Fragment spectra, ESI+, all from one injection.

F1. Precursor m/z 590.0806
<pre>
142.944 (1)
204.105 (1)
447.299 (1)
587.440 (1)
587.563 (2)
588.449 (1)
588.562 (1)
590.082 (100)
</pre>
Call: Likely inorganic or metal-containing ion. This scan alone may not settle the call. tR 10.2 min.

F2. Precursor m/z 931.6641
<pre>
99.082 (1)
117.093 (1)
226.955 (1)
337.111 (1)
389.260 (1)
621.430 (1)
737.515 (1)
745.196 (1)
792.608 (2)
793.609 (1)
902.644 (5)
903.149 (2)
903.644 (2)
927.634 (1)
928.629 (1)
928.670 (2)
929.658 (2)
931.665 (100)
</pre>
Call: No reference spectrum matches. Formula: undetermined. By mass alone: 117.093 C6H13O2+, 99.082 C6H11O+. tR 10.6 min.

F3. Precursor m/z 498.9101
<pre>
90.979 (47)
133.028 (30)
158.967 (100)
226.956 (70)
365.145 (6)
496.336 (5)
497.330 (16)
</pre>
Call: Likely inorganic or metal-containing ion. tR 10.9 min.

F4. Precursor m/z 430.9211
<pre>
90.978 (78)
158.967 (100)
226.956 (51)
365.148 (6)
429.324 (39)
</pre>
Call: Likely inorganic or metal-containing ion. tR 11.0 min.

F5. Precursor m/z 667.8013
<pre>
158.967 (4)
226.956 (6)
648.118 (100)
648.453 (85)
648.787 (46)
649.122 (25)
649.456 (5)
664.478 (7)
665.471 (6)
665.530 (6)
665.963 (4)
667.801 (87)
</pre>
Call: Likely inorganic or metal-containing ion. This scan alone may not settle the call. tR 11.1 min.

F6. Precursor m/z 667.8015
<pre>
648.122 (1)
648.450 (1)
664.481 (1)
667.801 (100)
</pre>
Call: Likely inorganic or metal-containing ion. This scan alone may not settle the call. tR 11.2 min.

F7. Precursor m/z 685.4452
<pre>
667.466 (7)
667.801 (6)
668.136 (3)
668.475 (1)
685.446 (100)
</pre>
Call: Best ion formula, uncertain: C42H63NaO4P+. This ion alone may not settle the call. tR 11.3 min.

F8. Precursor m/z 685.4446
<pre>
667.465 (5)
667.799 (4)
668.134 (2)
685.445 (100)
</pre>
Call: Best ion formula, uncertain: C42H63NaO4P+. This ion alone may not settle the call. tR 11.3 min.

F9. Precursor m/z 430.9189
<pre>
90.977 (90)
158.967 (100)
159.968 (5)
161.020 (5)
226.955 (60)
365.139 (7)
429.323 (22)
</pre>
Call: Likely salt cluster ion: C6H6O12Na7+. tR 11.5 min.

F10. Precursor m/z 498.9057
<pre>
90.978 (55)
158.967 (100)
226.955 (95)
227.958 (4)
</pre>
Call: Likely salt cluster ion: C7H3O10F6Na6+. tR 11.6 min.

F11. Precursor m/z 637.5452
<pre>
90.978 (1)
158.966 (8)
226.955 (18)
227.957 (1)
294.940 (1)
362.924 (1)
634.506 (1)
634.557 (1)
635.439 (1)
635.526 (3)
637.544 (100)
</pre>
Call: Likely inorganic or metal-containing ion. tR 11.9 min.

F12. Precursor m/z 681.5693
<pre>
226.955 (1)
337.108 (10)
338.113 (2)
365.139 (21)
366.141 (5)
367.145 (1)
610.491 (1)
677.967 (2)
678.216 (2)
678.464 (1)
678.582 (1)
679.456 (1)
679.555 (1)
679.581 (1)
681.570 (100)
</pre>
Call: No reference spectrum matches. Tentative formulas, best first: C40H78N2O4P+ (64% of fragment height). tR 11.9 min.

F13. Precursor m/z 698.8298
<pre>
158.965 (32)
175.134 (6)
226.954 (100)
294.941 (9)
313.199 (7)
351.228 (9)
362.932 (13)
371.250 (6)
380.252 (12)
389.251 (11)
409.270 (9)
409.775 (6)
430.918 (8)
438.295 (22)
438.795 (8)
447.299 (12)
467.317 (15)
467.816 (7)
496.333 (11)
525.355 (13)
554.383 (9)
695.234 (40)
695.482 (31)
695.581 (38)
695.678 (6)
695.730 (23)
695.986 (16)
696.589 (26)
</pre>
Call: Likely inorganic or metal-containing ion. This scan alone may not settle the call. tR 12.0 min.

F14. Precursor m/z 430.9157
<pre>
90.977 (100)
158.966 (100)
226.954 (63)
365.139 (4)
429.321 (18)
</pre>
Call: Likely inorganic or metal-containing ion. tR 12.1 min.

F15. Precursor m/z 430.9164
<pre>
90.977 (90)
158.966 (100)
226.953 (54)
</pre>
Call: Likely inorganic or metal-containing ion. tR 12.2 min.

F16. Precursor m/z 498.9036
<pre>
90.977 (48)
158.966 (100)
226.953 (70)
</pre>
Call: Likely salt cluster ion: C7H3O10F6Na6+. tR 12.2 min.

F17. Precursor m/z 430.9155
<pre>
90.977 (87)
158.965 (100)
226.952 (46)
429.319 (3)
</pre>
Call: Likely inorganic or metal-containing ion. tR 12.2 min.

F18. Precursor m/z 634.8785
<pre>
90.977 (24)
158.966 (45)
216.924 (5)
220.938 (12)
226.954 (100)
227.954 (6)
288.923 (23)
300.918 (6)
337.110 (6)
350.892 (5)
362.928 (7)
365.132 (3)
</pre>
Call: Likely inorganic or metal-containing ion. tR 12.2 min.

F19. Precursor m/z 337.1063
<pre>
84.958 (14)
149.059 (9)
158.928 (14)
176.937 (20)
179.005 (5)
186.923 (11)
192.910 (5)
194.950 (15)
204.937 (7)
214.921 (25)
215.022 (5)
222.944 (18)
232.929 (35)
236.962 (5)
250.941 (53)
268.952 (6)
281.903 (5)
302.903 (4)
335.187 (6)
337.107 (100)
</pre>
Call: Best ion formula, uncertain: C18H18NaO5+. This ion alone may not settle the call. Much of the strong signal is not assigned to this ion. tR 12.3 min.

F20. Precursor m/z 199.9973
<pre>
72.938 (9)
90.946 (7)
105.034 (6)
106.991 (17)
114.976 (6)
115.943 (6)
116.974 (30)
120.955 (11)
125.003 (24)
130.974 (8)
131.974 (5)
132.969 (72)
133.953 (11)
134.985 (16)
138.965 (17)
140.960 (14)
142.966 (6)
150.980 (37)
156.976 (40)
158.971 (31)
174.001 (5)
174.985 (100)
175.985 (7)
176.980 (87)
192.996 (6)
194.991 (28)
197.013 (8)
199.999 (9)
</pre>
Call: Likely inorganic or metal-containing ion. tR 12.5 min.

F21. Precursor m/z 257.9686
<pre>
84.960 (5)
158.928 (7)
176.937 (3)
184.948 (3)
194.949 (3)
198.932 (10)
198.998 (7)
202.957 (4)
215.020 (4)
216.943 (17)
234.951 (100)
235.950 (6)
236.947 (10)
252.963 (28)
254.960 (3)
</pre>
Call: Likely inorganic or metal-containing ion. tR 12.5 min.

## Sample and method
Species: Homo sapiens
Instrument: impact
Sample metadata: material: feces; method: C18 reverse phase, positive ESI, Bruker Maxis Impact; extract: methanol-water (1:1); clinical group: type 1 diabetes
Dataset: SEED Grants - - Fecal
Accession: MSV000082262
